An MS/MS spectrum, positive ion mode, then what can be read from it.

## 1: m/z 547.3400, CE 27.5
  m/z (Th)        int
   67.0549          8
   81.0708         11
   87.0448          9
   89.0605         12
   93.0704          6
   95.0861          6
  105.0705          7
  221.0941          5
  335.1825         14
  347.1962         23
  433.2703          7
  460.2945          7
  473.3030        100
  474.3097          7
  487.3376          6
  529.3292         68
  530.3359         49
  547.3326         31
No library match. Formula: undetermined. Mass differences fit H2O to 529.3292. Fragments with one fitting formula: 105.0705 C8H9+, 95.0861 C7H11+, 93.0704 C7H9+.

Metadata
Species named by the depositors: Ardisia japonica
Mass spectrometer: Q Exactive
Project: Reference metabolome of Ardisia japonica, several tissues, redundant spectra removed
